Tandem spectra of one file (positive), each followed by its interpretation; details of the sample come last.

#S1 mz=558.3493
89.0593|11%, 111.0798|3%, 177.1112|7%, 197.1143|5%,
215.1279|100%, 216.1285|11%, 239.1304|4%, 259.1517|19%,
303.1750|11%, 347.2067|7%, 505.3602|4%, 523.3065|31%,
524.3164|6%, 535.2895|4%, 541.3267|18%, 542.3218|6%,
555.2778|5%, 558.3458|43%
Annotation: Tentative composition C25H52NO12+. Another ion of the same compound would help confirm this. RT 221 s.

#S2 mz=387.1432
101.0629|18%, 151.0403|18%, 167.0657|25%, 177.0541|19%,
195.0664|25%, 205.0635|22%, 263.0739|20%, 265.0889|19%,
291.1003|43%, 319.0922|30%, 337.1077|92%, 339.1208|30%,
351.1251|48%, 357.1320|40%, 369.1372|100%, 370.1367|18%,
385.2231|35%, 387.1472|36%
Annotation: Tentative composition C21H23O7+. RT 212 s.

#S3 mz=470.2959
89.0591|3%, 125.0932|2%, 133.0863|4%, 197.1184|4%,
215.1273|100% C11H19O4+, 216.1316|11%, 217.1287|2%, 259.1522|8%,
303.1806|4%, 304.1803|3%, 347.2095|4%, 435.2600|33%,
436.2607|7%, 453.2701|24%, 454.2702|6%, 467.2593|4%,
468.2695|3%, 470.2965|13% C21H44NO10+ (precursor)
Annotation: Ion C21H44NO10+, likely [M+NH4]+ of C21H40O10; structure open. A better scan would help confirm this. RT 214 s.
Candidates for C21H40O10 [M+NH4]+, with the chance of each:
O=C(O)CCCCCCCC(=O)OCCOCCOCCOCCOCCOCCO (in silico): 0.14
other: 0.86

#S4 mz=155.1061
82.0736|5%, 85.0256|21%, 91.0532|9% C7H7+ loss of C2H8O2, 95.0472|4%,
95.0848|93% C7H11+ loss of C2H4O2, 97.1035|5%, 99.0439|35% C5H7O2+ loss of C4H8, 99.0795|10% C6H11O+ loss of C3H4O,
107.0852|5% C8H11+ loss of CH4O2, 109.1007|45% C8H13+ loss of CH2O2, 109.1194|6%, 113.0589|10% C6H9O2+ loss of C3H6,
113.9642|14%, 120.0889|5%, 127.1128|5%, 137.0928|20%,
140.0379|5%, 155.1057|100% C9H15O2+ (precursor)
Annotation: Ion C9H15O2+, likely [M+H]+ of C9H14O2; structure open. RT 213 s.
Candidates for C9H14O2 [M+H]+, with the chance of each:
5-pent-1-enyloxolan-2-one, CCCC=CC1CCC(=O)O1: 0.13
5-(3-methylbut-1-enyl)oxolan-2-one, CC(C)C=CC1CCC(=O)O1: 0.04
other: 0.83

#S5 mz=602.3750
89.0599|11% C4H9O2+, 121.0620|10%, 133.0830|9%, 137.0929|10%,
179.1063|11% C11H15O2+, 181.0664|9%, 215.1276|100% C11H19O4+, 216.1300|9%,
227.0903|9% C11H15O5+, 287.1456|9%, 363.2145|9%, 443.2616|9%,
584.3817|9%, 585.3071|14%, 599.3024|35%, 599.8342|10%,
600.2830|20%, 600.3260|14%
Annotation: Tentatively C#CCOCCOCCOCCOCCOCCOCCOCCOCCOCCOCCOCCOCCO (C27H52O13, [M+NH4]+). A better scan would help confirm this. RT 225 s.
Candidates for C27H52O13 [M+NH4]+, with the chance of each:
C#CCOCCOCCOCCOCCOCCOCCOCCOCCOCCOCCOCCOCCO: 0.62
other: 0.38

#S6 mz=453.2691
89.0590|5% C4H9O2+, 125.0943|3%, 133.0836|3%, 171.1015|2%,
177.1122|2%, 197.1185|5%, 215.1273|100% C11H19O4+, 216.1307|11%,
241.1434|2%, 259.1547|8%, 303.1802|9% C15H27O6+, 347.2055|5% C17H31O7+,
391.2278|3%, 433.2530|2%, 435.2599|28%, 436.2606|6%,
451.2299|9%, 451.2629|14%
Annotation: Ion C21H41O10+, likely [M+H]+ of C21H40O10; structure open. A better scan would help confirm this. RT 213 s.
Candidates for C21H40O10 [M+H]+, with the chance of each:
O=C(O)CCCCCCCC(=O)OCCOCCOCCOCCOCCOCCO (in silico): 0.15
other: 0.85

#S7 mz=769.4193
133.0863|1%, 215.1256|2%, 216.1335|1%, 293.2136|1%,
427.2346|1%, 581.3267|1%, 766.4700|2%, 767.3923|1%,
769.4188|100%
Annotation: Tentative composition C34H66NaO17+. Another ion of the same compound would help confirm this. RT 222 s.

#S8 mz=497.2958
89.0601|11% C4H9O2+, 125.0950|10% C8H13O+, 133.0852|12% C6H13O3+, 147.1167|6% C11H15+,
155.0985|9%, 177.1174|6%, 185.1179|7%, 215.1264|100% C11H19O4+,
216.1290|9%, 259.1500|14%, 265.1418|6% C15H21O4+, 303.1784|11% C15H27O6+,
479.2874|23%, 480.2903|9%, 494.2817|12%, 495.2175|6%,
495.2639|15%, 495.2927|12%
Annotation: Ion C23H45O11+, likely [M+H]+ of C23H44O11; structure open. A better scan would help confirm this. RT 219 s.
Candidates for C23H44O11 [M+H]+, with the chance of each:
O=C(CCCCCCCC(=O)OCCOCCOCCOCCO)OCCOCCOCCO (in silico): 0.06
O=C(O)CCCCCCCC(=O)OCCOCCOCCOCCOCCOCCOCCO (in silico): 0.04
other: 0.90
